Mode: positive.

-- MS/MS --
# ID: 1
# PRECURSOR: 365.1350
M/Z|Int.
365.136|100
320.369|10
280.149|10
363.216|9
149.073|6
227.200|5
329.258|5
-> Tentative composition C20H22NaO5+. A better scan would help confirm this. Retention 367 s.

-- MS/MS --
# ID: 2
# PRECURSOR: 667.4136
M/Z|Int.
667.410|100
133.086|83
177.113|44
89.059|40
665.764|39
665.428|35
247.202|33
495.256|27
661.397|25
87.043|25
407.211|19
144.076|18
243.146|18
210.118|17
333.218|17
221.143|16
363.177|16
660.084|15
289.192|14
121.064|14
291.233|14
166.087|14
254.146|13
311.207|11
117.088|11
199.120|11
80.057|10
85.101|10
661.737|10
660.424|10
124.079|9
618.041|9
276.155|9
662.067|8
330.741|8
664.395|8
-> By mass alone: 144.076 C5H10N3O2+, 133.086 C6H13O3+, 89.059 C4H9O2+, 87.043 C4H7O2+, 85.101 C6H13+. Retention 370 s.

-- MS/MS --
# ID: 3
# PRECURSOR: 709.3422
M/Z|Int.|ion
709.341|100|C34H54NaO14+ precursor
469.262|11|C21H41O11+
707.415|10|
589.301|10|
706.451|10|
705.472|9|
528.329|8|
195.098|8|C9H16NaO3+
649.315|8|C32H50NaO12+ (C2H4O2 lost)
529.276|7|C28H42NaO8+ (C6H12O6 lost)
149.132|6|C11H17+
128.063|6|
528.802|6|
707.363|5|
591.354|5|C33H51O9+ (CH3NaO5 lost)
283.179|5|
591.280|5|
663.471|5|
91.054|5|C7H7+
655.942|5|
147.081|5|
345.243|5|C22H33O3+
417.296|5|C24H42NaO4+
529.637|5|
629.324|5|
600.726|4|
89.061|4|C4H9O2+
232.131|4|
344.050|4|
411.306|4|
676.396|4|
167.086|4|C13H11+
206.174|4|
298.244|4|
437.258|4|
627.052|4|
-> Tentative composition C34H54NaO14+. A better scan would help confirm this. Retention 363 s.

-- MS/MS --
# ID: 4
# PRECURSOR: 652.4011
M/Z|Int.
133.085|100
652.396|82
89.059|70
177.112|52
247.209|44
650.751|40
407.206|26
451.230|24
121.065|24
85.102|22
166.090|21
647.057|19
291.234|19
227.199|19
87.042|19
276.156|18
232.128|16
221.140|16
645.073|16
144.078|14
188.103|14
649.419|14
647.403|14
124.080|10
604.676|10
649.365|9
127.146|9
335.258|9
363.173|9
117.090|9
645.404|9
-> By mass alone: 121.065 C8H9O+, 89.059 C4H9O2+, 85.102 C6H13+. Retention 370 s.

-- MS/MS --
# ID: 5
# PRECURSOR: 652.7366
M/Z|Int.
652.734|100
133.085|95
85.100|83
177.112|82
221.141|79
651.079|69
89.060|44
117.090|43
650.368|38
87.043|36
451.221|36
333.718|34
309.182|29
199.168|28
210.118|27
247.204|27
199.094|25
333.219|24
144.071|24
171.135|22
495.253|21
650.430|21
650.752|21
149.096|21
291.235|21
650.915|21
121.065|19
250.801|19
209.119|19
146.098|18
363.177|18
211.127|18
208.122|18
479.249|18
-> By mass alone: 149.096 C10H13O+, 121.065 C8H9O+, 89.060 C4H9O2+, 87.043 C4H7O2+. Retention 368 s.

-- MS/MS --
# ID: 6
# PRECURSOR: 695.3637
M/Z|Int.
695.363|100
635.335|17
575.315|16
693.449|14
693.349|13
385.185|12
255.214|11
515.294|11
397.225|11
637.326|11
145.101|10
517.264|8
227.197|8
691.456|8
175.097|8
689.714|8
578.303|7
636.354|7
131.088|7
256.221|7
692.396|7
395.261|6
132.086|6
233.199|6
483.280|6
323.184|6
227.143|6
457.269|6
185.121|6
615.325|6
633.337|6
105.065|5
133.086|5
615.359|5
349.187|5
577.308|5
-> Ion formula C36H55O13+; adduct and structure open. A better scan would help confirm this. Retention 362 s.

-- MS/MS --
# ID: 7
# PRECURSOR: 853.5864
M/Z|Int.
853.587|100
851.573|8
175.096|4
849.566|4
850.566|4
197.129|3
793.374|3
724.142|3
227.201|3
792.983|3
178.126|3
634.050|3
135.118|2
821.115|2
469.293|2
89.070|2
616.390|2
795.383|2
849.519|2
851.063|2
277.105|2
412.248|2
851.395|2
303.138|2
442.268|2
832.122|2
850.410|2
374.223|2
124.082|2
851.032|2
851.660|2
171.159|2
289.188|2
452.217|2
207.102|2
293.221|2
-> Tentative composition C42H86NaO15+. This ion alone may not settle the call. Retention 366 s.

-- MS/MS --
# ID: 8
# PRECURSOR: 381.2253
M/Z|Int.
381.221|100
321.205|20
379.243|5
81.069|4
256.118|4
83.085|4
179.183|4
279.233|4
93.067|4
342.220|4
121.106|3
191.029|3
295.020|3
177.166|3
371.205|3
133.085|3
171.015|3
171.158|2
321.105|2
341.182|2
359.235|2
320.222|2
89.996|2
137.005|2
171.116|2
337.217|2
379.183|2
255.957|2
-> Neutral losses: C2H4O2 to 321.205. By mass alone: 171.116 C13H15+, 83.085 C6H11+, 81.069 C6H9+. Retention 367 s.

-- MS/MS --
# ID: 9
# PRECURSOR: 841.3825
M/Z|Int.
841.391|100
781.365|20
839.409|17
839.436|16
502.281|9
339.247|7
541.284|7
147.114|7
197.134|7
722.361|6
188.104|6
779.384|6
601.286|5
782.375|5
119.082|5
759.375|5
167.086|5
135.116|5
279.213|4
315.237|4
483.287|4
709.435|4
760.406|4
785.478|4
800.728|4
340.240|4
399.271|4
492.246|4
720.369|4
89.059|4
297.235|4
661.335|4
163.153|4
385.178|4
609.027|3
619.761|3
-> By mass alone: 135.116 C10H15+, 89.059 C4H9O2+. Retention 363 s.

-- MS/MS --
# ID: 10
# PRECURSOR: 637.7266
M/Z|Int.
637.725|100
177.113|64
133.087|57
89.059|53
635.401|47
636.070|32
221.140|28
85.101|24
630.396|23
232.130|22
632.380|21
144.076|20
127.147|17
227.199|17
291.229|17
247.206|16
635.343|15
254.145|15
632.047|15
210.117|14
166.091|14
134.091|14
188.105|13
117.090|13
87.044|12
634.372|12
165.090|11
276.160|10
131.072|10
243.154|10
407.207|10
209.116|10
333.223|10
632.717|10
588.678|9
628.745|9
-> By mass alone: 144.076 C5H10N3O2+, 89.059 C4H9O2+, 87.044 C4H7O2+, 85.101 C6H13+. Retention 370 s.

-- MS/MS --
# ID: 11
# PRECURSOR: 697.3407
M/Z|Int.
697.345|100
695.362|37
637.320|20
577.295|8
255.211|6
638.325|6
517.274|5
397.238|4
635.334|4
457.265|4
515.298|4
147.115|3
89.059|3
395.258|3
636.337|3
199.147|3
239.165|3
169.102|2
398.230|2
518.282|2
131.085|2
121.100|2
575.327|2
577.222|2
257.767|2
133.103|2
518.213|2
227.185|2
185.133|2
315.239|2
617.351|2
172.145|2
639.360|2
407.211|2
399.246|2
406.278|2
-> Neutral losses: C2H4O2 to 637.320, C6H12O6 to 517.274. By mass alone: 131.085 C10H11+, 121.100 C9H13+, 89.059 C4H9O2+. Retention 365 s.

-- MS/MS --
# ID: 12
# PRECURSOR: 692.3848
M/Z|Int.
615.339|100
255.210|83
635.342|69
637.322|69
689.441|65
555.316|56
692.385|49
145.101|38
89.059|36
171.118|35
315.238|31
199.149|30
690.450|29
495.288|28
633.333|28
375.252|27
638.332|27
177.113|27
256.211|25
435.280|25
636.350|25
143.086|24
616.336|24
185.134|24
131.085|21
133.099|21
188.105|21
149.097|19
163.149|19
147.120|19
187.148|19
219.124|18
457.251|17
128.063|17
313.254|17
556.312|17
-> Tentative composition C33H58NO14+. A better scan would help confirm this. Retention 366 s.

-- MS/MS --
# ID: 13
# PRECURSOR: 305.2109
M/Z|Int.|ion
305.213|100|C19H29O3+ precursor
263.200|93|C17H27O2+ (C2H2O lost)
217.160|31|
161.098|20|
264.204|18|
219.174|13|C15H23O+ (C4H6O2 lost)
189.127|12|C13H17O+ (C6H12O2 lost)
235.171|11|
232.181|8|
303.240|7|
179.107|7|C11H15O2+ (C8H14O lost)
286.308|7|
231.161|6|
203.107|5|C13H15O2+ (C6H14O lost)
160.087|5|
144.097|5|
162.103|4|
303.309|4|
147.044|4|C9H7O2+ (C10H22O lost)
203.144|4|
303.268|4|
249.119|3|
218.163|3|
236.170|3|
237.986|3|
285.225|3|
159.120|3|
266.202|3|
233.197|3|
201.125|3|
-> Ion formula C19H29O3+; adduct and structure open. A better scan would help confirm this. Retention 361 s.

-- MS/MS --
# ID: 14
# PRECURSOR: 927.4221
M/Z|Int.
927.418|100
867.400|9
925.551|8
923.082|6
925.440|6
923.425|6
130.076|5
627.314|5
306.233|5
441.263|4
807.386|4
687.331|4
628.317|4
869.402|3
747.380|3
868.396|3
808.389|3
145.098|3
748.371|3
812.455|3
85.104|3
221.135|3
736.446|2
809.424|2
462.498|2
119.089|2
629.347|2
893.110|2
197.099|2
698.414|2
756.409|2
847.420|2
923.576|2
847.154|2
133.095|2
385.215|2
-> Tentative composition C43H68NaO20+. A better scan would help confirm this. Retention 368 s.

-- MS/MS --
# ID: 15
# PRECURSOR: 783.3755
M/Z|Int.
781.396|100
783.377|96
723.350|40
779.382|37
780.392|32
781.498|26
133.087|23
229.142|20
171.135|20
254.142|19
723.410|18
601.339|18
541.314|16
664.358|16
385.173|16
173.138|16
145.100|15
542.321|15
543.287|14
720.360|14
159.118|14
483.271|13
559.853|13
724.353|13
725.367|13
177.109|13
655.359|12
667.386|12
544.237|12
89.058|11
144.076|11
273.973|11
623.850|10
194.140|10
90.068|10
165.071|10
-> By mass alone: 144.076 C5H10N3O2+. Retention 364 s.

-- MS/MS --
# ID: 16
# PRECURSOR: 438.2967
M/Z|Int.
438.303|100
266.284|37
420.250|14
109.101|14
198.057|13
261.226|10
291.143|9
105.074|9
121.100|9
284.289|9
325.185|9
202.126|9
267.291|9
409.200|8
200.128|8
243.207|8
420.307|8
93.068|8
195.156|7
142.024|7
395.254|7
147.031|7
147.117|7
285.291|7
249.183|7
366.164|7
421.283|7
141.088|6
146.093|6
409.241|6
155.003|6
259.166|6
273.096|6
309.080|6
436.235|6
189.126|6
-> By mass alone: 147.117 C11H15+, 121.100 C9H13+, 109.101 C8H13+. Retention 363 s.

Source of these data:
Source: Homo sapiens
Instrument: maXis impact HD
Preparation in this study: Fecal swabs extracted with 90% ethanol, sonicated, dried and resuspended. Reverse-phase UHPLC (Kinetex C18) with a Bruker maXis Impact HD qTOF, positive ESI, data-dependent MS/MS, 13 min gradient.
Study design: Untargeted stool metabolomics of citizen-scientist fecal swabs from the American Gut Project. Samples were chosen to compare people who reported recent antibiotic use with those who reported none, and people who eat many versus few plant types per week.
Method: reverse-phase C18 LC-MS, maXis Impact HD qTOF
Extract: 90% ethanol-water
Material: stool (fecal swab)
Dataset: American Gut Phase 1 - Metabolomics
Accession: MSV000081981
